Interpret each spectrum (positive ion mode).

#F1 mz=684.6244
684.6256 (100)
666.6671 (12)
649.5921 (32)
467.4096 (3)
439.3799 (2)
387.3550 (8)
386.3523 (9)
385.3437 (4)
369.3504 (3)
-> Likely the lipid Cer 43:2;O2 (C43H83NO3, [M+Na]+). Another ion of the same compound would help confirm this. tR 8.9 min.
Annotated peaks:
385.3437 C25H46NaO+
684.6256 precursor

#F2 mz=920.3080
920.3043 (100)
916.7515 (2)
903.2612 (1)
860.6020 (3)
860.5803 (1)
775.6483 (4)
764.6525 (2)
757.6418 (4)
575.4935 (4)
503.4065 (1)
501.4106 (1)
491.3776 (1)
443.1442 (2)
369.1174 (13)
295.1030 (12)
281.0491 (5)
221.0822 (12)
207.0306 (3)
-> Reads as siloxane background ion. tR 9.6 min.

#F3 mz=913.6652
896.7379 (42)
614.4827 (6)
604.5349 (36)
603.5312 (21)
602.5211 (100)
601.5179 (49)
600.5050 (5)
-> Ion formula probably C57H94KO6+. tR 9.8 min.
Annotated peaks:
601.5179 C39H69O4+
602.5211 C41H71K+•
603.5312 C41H72K+
604.5349 C41H73K+•

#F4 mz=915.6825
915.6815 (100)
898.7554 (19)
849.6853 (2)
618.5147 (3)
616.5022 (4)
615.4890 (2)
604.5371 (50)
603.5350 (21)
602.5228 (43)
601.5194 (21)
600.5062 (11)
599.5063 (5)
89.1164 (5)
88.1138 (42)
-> Ion formula probably C57H96KO6+. tR 9.9 min.
Annotated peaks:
599.5063 C39H67O4+
600.5062 C41H69K+•
601.5194 C39H69O4+
602.5228 C41H71K+•
603.5350 C39H71O4+
604.5371 C41H73K+•
615.4890 C41H68KO+
915.6815 precursor

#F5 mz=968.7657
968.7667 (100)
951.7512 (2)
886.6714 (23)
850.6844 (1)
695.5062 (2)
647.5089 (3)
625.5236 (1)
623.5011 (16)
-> Ion formula C63H102NO6+; adduct and structure open. tR 9.9 min.

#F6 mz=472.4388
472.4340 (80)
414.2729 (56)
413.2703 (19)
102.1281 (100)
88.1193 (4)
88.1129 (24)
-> Low-mass fragments fit 102.1281 C6H16N+, 88.1129 C5H14N+. Formula: undetermined. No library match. tR 10.0 min.

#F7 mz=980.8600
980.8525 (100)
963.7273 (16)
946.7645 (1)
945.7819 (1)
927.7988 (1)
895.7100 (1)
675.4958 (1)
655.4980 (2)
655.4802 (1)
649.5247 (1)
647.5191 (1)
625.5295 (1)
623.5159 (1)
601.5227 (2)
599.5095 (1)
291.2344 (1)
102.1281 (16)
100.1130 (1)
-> Low-mass fragments fit 102.1281 C6H16N+, 100.1130 C6H14N+. Formula: undetermined. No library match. tR 10.1 min.

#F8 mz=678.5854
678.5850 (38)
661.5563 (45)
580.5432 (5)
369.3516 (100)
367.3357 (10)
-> Tentatively the lipid CE 18:4;O (C45H72O3, [M+NH4]+). tR 10.3 min.
Annotated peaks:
367.3357 C27H43+
369.3516 C27H45+
580.5432 C40H70NO+ loss of C5H6O2
661.5563 C45H73O3+ loss of NH3
678.5850 precursor

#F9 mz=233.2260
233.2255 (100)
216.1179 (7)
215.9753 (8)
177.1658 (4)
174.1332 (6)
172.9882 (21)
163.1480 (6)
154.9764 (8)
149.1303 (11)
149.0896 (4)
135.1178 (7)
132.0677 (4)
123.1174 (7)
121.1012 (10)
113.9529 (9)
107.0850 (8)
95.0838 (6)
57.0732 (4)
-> Ion formula probably C17H29+. tR 10.9 min.

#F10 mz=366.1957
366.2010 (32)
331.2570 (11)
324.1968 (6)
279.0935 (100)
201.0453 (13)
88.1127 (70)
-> Formula candidates: C25H24N3+ 0.57. Under C25H24N3+: fragments: 279.0935 C20H11N2+, 88.1127 C5H14N+. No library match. tR 11.1 min.

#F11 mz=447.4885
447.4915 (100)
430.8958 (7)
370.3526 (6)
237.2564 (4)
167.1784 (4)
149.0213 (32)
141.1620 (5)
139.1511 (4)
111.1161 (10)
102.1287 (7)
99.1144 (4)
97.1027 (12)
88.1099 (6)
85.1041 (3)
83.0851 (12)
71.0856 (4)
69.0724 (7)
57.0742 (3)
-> Low-mass fragments fit 111.1161 C8H15+, 102.1287 C6H16N+, 83.0851 C6H11+, 71.0856 C5H11+. Formula: undetermined. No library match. tR 11.4 min.

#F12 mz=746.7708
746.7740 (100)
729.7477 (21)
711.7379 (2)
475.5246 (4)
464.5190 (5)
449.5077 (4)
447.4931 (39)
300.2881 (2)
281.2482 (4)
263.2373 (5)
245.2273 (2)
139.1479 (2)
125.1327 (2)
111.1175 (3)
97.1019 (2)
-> Ion formula probably C50H100NO2+. tR 11.6 min.
Annotated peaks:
97.1019 C7H13+
111.1175 C8H15+
125.1327 C9H17+
139.1479 C10H19+
245.2273 C18H29+
263.2373 C18H31O+
281.2482 C18H33O2+
300.2881 C18H38NO2+
447.4931 C32H63+
449.5077 C32H65+
464.5190 C32H66N+
475.5246 C34H67+
711.7379 C50H95O+ loss of H2O + NH3
729.7477 C50H97O2+ loss of NH3
746.7740 precursor
Structure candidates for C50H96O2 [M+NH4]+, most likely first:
29-methylhentriacontyl (9Z,12Z)-octadeca-9,12-dienoate, CCCCCC=CCC=CCCCCCCCC(=O)OCCCCCCCCCCCCCCCCCCCCCCCCCCCCC(C)CC: 26%
CCCCCC=CCC=CCCCCCCCC(=O)OCC(CCCCCCCCCCCCCC)CCCCCCCCCCCCCCCC (in silico): 6%
dotriacontyl (9Z,12Z)-octadeca-9,12-dienoate, CCCCCC=CCC=CCCCCCCCC(=O)OCCCCCCCCCCCCCCCCCCCCCCCCCCCCCCCC: 5%
30-methylhentriacontyl (9Z,12Z)-octadeca-9,12-dienoate, CCCCCC=CCC=CCCCCCCCC(=O)OCCCCCCCCCCCCCCCCCCCCCCCCCCCCCC(C)C: 4%
something else: 59%

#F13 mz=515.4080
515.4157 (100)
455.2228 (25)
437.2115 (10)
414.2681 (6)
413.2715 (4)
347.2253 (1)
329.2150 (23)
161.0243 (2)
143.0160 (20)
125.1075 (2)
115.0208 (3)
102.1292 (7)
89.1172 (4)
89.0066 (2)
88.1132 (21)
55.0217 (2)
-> Low-mass fragments fit 125.1075 C7H13N2+, 88.1132 C5H14N+. Formula: undetermined. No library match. tR 11.9 min.

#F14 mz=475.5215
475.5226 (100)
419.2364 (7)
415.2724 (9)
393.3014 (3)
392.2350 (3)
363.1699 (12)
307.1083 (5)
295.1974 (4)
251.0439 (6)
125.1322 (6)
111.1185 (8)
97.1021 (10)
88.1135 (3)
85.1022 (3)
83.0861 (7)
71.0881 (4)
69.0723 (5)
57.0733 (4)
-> Low-mass fragments fit 125.1322 C9H17+, 97.1021 C7H13+, 85.1022 C6H13+, 83.0861 C6H11+. Formula: undetermined. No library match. tR 12.0 min.

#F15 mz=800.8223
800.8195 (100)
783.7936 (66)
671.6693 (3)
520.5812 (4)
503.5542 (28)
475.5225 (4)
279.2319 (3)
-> Ion formula probably C54H106NO2+. tR 12.0 min.
Annotated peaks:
279.2319 C18H31O2+
475.5225 C34H67+
503.5542 C36H71+
520.5812 C36H74N+
671.6693 C46H87O2+ loss of C8H19N
783.7936 C54H103O2+ loss of NH3
800.8195 precursor

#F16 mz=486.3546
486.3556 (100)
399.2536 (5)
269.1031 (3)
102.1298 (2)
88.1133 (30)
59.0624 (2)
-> Low-mass fragments fit 88.1133 C5H14N+. Formula candidates: C30H48NO4+ 0.08. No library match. tR 14.5 min.

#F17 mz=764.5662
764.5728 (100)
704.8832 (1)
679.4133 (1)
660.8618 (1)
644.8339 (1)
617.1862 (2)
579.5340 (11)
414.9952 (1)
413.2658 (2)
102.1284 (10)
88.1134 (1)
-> Low-mass fragments fit 102.1284 C6H16N+, 88.1134 C5H14N+. Formula: undetermined. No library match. tR 14.8 min.

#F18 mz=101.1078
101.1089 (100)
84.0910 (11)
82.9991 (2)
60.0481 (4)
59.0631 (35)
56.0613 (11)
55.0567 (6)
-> Ion formula C5H13N2+; adduct and structure open. May be an in-source fragment. tR 18.0 min.

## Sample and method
Organism: Homo sapiens
Study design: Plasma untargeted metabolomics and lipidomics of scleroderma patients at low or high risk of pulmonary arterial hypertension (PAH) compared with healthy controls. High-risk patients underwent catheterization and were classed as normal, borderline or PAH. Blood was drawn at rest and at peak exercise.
Material: plasma
Clinical group: scleroderma with PAH
Treatment: peak exercise
Method: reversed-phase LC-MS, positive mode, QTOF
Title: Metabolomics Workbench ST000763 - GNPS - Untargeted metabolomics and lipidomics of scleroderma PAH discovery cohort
